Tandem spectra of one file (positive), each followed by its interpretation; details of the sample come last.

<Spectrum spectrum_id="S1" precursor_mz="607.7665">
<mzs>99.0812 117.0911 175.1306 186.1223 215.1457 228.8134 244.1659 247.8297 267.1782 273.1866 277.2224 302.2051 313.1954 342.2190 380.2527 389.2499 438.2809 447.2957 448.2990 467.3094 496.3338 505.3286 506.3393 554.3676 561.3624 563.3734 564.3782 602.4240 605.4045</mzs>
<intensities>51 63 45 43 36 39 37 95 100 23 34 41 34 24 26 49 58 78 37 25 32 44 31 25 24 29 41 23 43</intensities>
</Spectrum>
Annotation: Low-mass fragments fit 117.0911 C6H13O2+, 99.0812 C6H11O+. Eluted at 565 s.

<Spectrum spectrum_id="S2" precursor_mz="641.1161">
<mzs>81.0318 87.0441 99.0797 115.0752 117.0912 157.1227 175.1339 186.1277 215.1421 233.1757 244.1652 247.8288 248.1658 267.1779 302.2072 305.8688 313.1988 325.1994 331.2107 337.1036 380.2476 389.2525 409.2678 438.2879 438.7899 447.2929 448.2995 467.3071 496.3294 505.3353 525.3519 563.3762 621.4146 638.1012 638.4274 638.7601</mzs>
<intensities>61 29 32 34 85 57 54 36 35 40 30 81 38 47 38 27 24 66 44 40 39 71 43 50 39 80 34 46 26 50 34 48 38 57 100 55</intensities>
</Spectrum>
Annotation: Ion formula probably C30H25O16+. A better scan would help confirm this. Some main peaks are unassigned, so the spectrum may be mixed. Eluted at 585 s.

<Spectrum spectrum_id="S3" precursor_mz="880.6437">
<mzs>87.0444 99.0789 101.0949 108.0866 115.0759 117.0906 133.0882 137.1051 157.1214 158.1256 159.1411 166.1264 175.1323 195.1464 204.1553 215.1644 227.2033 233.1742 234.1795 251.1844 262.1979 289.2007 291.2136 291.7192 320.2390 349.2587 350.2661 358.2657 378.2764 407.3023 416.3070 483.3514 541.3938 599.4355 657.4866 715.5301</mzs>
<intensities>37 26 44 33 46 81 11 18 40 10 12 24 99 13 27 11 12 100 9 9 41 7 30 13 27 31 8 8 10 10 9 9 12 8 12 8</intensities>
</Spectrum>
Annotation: Low-mass fragments fit 115.0759 C6H11O2+, 87.0444 C4H7O2+. Eluted at 560 s.

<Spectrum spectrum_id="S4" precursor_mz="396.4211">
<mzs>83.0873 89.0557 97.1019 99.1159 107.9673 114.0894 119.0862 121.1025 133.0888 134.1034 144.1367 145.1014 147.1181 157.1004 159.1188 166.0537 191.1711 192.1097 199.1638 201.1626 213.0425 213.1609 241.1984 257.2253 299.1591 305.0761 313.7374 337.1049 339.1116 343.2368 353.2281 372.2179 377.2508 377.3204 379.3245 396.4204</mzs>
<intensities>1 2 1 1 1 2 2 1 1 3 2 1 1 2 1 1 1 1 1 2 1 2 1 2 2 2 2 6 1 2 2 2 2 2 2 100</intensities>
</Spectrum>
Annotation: Ion formula probably C26H54NO+. A better scan would help confirm this. Eluted at 566 s.

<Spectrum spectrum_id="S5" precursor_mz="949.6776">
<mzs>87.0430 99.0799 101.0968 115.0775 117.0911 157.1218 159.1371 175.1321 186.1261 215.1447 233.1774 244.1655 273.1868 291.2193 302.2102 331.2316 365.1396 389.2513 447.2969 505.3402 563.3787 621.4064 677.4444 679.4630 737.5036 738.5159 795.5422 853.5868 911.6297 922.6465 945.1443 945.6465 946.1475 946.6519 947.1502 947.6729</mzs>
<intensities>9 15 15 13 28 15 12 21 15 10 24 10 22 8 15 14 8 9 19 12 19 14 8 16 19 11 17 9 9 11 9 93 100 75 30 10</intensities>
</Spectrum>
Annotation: Low-mass fragments fit 117.0911 C6H13O2+, 101.0968 C6H13O+, 87.0430 C4H7O2+. Eluted at 584 s.

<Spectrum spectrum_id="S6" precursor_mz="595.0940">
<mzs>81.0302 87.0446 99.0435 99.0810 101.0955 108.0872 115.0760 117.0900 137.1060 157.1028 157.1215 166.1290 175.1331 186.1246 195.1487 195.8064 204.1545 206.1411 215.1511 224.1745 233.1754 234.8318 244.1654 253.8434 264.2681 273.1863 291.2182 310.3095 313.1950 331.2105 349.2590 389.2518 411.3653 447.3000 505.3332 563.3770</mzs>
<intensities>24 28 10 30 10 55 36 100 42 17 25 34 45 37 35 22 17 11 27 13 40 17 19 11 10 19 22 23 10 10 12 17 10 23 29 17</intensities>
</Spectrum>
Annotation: Low-mass fragments fit 115.0760 C6H11O2+, 99.0810 C6H11O+, 87.0446 C4H7O2+. Eluted at 561 s.

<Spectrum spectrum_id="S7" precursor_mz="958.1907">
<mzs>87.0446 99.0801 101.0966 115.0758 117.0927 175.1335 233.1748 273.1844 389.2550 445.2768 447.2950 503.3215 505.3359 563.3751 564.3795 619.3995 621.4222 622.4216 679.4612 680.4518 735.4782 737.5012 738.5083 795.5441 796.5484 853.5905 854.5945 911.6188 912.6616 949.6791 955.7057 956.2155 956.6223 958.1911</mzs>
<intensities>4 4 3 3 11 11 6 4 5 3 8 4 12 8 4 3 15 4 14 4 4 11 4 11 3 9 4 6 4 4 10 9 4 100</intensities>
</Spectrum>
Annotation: Low-mass fragments fit 115.0758 C6H11O2+, 101.0966 C6H13O+, 87.0446 C4H7O2+. Eluted at 584 s.

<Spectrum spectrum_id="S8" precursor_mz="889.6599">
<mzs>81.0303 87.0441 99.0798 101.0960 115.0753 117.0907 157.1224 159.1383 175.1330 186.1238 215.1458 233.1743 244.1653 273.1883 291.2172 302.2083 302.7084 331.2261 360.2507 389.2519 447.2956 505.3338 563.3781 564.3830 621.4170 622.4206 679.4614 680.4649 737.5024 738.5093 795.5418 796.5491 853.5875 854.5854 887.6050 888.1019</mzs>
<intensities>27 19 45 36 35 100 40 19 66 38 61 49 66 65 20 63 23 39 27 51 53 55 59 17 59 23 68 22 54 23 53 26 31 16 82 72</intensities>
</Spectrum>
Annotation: Low-mass fragments fit 159.1383 C9H19O2+, 157.1224 C9H17O2+, 115.0753 C6H11O2+, 87.0441 C4H7O2+. Eluted at 563 s.

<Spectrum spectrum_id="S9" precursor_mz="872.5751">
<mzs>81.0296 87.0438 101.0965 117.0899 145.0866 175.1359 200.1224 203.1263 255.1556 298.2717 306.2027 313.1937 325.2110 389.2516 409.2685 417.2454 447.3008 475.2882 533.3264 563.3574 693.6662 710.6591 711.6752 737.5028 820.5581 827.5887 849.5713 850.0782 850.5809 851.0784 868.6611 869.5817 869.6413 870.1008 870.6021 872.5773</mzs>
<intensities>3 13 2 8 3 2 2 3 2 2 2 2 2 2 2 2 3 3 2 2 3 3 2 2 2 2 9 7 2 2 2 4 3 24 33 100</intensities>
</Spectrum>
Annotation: Low-mass fragments fit 145.0866 C7H13O3+, 101.0965 C6H13O+, 87.0438 C4H7O2+. Eluted at 563 s.

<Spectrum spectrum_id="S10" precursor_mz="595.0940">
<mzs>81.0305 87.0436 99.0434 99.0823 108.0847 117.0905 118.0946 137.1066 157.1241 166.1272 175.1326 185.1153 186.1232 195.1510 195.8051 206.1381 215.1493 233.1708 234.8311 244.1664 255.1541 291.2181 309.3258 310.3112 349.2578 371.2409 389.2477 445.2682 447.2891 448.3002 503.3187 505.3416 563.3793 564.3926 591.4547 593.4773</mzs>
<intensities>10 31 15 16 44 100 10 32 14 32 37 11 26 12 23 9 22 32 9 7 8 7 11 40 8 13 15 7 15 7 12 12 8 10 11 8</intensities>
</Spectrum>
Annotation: Low-mass fragments fit 137.1066 C8H13N2+, 87.0436 C4H7O2+. Eluted at 560 s.

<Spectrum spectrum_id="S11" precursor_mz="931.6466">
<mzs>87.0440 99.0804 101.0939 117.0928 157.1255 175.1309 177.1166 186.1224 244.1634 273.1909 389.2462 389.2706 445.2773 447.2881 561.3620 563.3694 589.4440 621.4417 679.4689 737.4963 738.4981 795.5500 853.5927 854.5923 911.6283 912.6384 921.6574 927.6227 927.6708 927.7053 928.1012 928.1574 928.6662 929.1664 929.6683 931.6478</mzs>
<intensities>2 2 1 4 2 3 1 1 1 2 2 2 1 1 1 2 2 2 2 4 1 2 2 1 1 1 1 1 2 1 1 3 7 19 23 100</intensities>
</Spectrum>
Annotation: Low-mass fragments fit 99.0804 C6H11O+, 87.0440 C4H7O2+. Eluted at 568 s.

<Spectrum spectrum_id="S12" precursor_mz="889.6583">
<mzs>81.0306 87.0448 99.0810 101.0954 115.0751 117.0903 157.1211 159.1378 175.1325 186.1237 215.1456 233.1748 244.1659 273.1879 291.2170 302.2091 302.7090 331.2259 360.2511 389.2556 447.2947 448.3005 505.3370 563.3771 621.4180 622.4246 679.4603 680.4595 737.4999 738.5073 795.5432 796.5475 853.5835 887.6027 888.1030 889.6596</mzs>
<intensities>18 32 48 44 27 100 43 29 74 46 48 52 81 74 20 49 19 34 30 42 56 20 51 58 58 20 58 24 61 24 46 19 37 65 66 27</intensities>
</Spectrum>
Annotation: Low-mass fragments fit 99.0810 C6H11O+, 87.0448 C4H7O2+. Eluted at 564 s.

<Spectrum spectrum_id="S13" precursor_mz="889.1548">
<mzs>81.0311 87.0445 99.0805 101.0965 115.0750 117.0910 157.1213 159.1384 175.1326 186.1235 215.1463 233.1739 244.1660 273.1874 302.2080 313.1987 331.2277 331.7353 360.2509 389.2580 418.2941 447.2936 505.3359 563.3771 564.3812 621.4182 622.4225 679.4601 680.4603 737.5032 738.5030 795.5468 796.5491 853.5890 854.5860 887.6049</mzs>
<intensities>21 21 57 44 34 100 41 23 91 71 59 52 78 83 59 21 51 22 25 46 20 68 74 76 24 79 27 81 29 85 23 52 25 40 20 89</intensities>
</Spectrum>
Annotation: Low-mass fragments fit 159.1384 C9H19O2+, 117.0910 C6H13O2+, 101.0965 C6H13O+, 99.0805 C6H11O+, 87.0445 C4H7O2+. Eluted at 562 s.

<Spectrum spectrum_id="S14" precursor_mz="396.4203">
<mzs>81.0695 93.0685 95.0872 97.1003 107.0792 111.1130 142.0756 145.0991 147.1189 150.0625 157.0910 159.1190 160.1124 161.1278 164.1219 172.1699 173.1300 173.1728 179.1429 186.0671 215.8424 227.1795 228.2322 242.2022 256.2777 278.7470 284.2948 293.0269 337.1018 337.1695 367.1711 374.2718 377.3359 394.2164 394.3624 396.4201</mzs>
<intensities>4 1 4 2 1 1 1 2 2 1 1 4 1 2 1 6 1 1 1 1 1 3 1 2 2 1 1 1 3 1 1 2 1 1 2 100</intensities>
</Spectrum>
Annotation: Ion formula probably C26H54NO+. Eluted at 562 s.

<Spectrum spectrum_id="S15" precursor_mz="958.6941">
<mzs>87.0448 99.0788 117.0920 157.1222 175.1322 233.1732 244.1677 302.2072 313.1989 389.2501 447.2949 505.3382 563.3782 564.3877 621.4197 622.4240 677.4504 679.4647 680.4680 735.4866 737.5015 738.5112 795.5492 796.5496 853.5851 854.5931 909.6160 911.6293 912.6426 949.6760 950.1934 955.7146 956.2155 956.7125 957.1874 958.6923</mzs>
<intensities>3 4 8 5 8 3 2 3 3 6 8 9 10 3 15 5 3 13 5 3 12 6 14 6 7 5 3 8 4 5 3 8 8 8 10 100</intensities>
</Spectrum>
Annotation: Low-mass fragments fit 157.1222 C9H17O2+, 87.0448 C4H7O2+. Eluted at 585 s.

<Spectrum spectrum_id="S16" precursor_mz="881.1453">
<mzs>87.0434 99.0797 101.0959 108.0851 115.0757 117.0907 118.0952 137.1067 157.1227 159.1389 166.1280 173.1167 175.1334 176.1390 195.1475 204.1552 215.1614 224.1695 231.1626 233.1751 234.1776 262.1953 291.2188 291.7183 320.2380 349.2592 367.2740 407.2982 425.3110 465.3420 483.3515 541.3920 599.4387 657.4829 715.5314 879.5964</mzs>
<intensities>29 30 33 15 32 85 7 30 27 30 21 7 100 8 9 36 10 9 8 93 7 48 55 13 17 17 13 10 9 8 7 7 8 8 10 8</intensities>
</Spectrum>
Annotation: Low-mass fragments fit 157.1227 C9H17O2+, 137.1067 C8H13N2+, 115.0757 C6H11O2+, 87.0434 C4H7O2+. Eluted at 561 s.

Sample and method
Source: Homo sapiens
Acquired on: maXis
Material: feces
Data set: Danone fermentation study
Tags: fecal, fermentation, fermented foods
